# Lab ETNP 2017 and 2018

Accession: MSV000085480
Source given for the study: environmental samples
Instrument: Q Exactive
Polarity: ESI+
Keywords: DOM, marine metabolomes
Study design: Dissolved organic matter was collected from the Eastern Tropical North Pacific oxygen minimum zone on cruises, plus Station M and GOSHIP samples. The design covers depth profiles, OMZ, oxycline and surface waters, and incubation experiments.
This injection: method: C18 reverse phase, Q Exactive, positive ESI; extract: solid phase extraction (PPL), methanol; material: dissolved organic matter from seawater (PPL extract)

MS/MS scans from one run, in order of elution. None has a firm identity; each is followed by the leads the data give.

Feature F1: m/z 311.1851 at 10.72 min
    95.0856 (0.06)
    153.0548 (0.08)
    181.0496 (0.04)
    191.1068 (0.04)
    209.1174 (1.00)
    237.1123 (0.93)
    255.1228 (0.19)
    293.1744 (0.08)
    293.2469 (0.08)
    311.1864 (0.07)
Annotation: Tentative composition C17H27O5+.
Peak formulas, by exact mass: 95.0856 = C7H11+; 153.0548 = C8H9O3+; 181.0496 = C9H9O4+; 191.1068 = C12H15O2+; 209.1174 = C12H17O3+; 237.1123 = C13H17O4+ (C4H10O lost); 255.1228 = C13H19O5+ (C4H8 lost); 293.1744 = C17H25O4+ (H2O lost); 311.1864 = precursor

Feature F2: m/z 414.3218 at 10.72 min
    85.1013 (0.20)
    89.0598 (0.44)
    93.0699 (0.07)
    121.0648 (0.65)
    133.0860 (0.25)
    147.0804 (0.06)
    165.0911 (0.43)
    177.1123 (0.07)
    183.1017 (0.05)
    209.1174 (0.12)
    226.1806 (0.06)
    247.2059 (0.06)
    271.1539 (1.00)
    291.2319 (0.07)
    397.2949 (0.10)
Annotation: Likely formula C23H40O5 ([M+NH4]+, ion C23H44NO5+).
Chance of each structure for C23H40O5 [M+NH4]+: CCCCCCC(C)(C)c1ccc(OCCOCCOCCOCCO)cc1 0.30; other 0.70
Peak formulas, by exact mass: 85.1013 = C6H13+; 93.0699 = C7H9+; 121.0648 = C8H9O+; 147.0804 = C10H11O+; 165.0911 = C10H13O2+; 183.1017 = C10H15O3+; 209.1174 = C12H17O3+; 226.1806 = C13H24NO2+; 271.1539 = C14H23O5+; 397.2949 = C23H41O5+ (NH3 lost)

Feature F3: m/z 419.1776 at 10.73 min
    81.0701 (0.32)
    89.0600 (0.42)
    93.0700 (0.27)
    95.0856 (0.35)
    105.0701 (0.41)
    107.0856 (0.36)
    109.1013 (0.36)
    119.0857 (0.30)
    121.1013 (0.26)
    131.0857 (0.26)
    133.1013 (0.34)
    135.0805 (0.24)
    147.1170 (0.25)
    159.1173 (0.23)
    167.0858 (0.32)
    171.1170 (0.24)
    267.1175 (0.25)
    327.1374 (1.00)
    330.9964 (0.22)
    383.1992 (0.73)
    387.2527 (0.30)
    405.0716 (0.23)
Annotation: By mass alone: 171.1170 C13H15+, 159.1173 C12H15+, 147.1170 C11H15+, 135.0805 C9H11O+, 133.1013 C10H13+, 131.0857 C10H11+, 121.1013 C9H13+, 119.0857 C9H11+, 109.1013 C8H13+, 107.0856 C8H11+, 105.0701 C8H9+, 95.0856 C7H11+, 93.0700 C7H9+, 89.0600 C4H9O2+, 81.0701 C6H9+. Often a marker: 89.0600 (polyethylene glycol unit); isomers are possible.

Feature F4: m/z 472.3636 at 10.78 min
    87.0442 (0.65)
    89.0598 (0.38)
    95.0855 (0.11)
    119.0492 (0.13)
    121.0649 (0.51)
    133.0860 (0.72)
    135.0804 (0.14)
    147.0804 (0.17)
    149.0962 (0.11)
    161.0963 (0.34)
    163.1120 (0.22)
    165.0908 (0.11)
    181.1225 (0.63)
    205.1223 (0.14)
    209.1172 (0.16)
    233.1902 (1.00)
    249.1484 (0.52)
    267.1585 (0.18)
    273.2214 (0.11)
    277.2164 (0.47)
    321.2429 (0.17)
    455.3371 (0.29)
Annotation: [M+NH4]+ of C26H46O6; a weak lead is CCOCCOCCOCCOCCOCCOc1ccc(C(C)(C)CC(C)(C)C)cc1 or something close to it.
Chance of each structure for C26H46O6 [M+NH4]+: CCOCCOCCOCCOCCOCCOc1ccc(C(C)(C)CC(C)(C)C)cc1 0.18; CCC(C)(C)c1ccc(OCCOCCOCCOCCOCCO)c(C(C)(C)CC)c1 0.11; other 0.71
Peak formulas, by exact mass: 87.0442 = C4H7O2+; 95.0855 = C7H11+; 119.0492 = C8H7O+; 121.0649 = C8H9O+; 135.0804 = C9H11O+; 147.0804 = C10H11O+; 149.0962 = C10H13O+; 161.0963 = C11H13O+; 163.1120 = C11H15O+; 165.0908 = C10H13O2+; 181.1225 = C11H17O2+; 205.1223 = C13H17O2+; 209.1172 = C12H17O3+; 233.1902 = C16H25O+; 249.1484 = C15H21O3+; 455.3371 = C26H47O6+ (NH3 lost)

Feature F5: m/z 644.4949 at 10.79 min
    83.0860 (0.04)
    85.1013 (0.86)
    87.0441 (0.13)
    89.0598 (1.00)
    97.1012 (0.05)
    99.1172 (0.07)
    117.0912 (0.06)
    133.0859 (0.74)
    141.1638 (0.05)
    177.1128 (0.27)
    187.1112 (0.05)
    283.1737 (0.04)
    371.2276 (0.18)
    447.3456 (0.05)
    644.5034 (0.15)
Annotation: [M+NH4]+ of C32H66O11; a weak lead is CCCCCCCCCCCCOCCOCCOCCOCCOCCOCCOCCOCCOCCOCCO or something close to it. Class: Organooxygen compounds. This scan alone may not settle the call.
Chance of each structure for C32H66O11 [M+NH4]+: CCCCCCCCCCCCOCCOCCOCCOCCOCCOCCOCCOCCOCCOCCO 0.61; CC(C)CC(C)CC(CC(C)C)OCCOCCOCCOCCOCCOCCOCCOCCOCCOCCO 0.03; other 0.36
Peak formulas, by exact mass: 83.0860 = C6H11+; 85.1013 = C6H13+; 87.0441 = C4H7O2+; 89.0598 = C4H9O2+; 97.1012 = C7H13+; 99.1172 = C7H15+; 117.0912 = C6H13O2+; 133.0859 = C6H13O3+; 141.1638 = C10H21+; 177.1128 = C8H17O4+; 187.1112 = C13H15O+; 371.2276 = C16H35O9+

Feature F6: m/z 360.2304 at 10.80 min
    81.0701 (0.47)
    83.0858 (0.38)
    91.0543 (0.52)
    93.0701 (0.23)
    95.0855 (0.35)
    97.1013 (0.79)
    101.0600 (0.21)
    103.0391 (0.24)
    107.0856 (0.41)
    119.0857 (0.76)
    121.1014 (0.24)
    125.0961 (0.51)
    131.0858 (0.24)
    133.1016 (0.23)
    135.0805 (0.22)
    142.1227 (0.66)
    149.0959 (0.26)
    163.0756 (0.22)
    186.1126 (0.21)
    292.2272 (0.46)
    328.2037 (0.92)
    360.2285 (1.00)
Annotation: Formula candidates: C18H35NO4P+ 0.16. Neutral losses: CH4O to 328.2037. By mass alone: 149.0959 C10H13O+, 142.1227 C8H16NO+, 135.0805 C9H11O+, 133.1016 C10H13+, 131.0858 C10H11+, 125.0961 C8H13O+, 121.1014 C9H13+, 119.0857 C9H11+, 107.0856 C8H11+, 103.0391 C4H7O3+, 101.0600 C5H9O2+, 97.1013 C7H13+, 95.0855 C7H11+, 93.0701 C7H9+, 91.0543 C7H7+, 83.0858 C6H11+, 81.0701 C6H9+. Often a marker: 91.0543 (benzyl or tropylium); isomers are possible.

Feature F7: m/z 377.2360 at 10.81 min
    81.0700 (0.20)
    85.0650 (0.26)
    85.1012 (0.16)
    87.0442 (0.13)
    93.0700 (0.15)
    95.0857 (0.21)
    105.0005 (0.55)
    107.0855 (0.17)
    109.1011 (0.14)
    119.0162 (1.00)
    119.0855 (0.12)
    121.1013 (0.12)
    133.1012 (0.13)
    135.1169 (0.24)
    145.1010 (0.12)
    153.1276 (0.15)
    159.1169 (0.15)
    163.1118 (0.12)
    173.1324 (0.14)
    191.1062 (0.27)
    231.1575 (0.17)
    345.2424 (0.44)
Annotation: Likely formula C19H36O5S ([M+H]+, ion C19H37O5S+).
Peak formulas, by exact mass: 81.0700 = C6H9+; 85.0650 = C5H9O+; 85.1012 = C6H13+; 87.0442 = C4H7O2+; 93.0700 = C7H9+; 95.0857 = C7H11+; 105.0005 = C3H5O2S+; 107.0855 = C8H11+; 109.1011 = C8H13+; 119.0162 = C4H7O2S+; 119.0855 = C9H11+; 121.1013 = C9H13+; 133.1012 = C10H13+; 135.1169 = C10H15+; 145.1010 = C11H13+; 153.1276 = C10H17O+; 159.1169 = C12H15+; 163.1118 = C11H15O+; 173.1324 = C13H17+; 191.1062 = C12H15O2+

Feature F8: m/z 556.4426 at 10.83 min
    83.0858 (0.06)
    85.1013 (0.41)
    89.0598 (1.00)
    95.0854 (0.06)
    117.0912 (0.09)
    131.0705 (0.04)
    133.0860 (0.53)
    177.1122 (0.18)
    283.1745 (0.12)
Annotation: [M+NH4]+ of C28H58O9; a weak lead is Octaethylene glycol monododecyl ether, CCCCCCCCCCCCOCCOCCOCCOCCOCCOCCOCCOCCO or something close to it.
Chance of each structure for C28H58O9 [M+NH4]+: Octaethylene glycol monododecyl ether, CCCCCCCCCCCCOCCOCCOCCOCCOCCOCCOCCOCCO 0.56; other 0.44
Peak formulas, by exact mass: 83.0858 = C6H11+; 85.1013 = C6H13+; 89.0598 = C4H9O2+; 95.0854 = C7H11+; 117.0912 = C6H13O2+; 131.0705 = C6H11O3+; 133.0860 = C6H13O3+; 177.1122 = C8H17O4+; 283.1745 = C12H27O7+
